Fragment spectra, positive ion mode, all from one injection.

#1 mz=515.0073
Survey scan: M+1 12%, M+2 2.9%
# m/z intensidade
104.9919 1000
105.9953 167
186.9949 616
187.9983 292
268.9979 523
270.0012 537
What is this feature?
Likely salt cluster ion: C12H18O12Na7+. Estimated probability 0.65. RT = 7.4 min Energy setting: 35.

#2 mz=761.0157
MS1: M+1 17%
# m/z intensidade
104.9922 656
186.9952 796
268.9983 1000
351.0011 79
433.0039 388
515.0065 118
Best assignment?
Likely salt cluster ion: C18H27O18Na10+. Estimated probability 0.63. RT = 7.5 min Energy setting: 35.

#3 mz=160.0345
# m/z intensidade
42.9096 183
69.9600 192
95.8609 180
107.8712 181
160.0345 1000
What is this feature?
Reads as inorganic or metal-containing ion. Estimated probability 0.65. RT = 7.5 min Energy setting: 35.

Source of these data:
Sample origin: Homo sapiens
Mass spectrometer: Thermo Orbitrap Fusion Lumos Tribrid
Study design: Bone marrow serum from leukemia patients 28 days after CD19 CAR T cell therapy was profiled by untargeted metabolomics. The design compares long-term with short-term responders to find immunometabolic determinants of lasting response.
Method: HILIC positive
Treatment: CD19 CAR T cell therapy
Clinical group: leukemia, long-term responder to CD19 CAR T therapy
Time: day 28 after CAR T infusion
Material: bone marrow serum
Project: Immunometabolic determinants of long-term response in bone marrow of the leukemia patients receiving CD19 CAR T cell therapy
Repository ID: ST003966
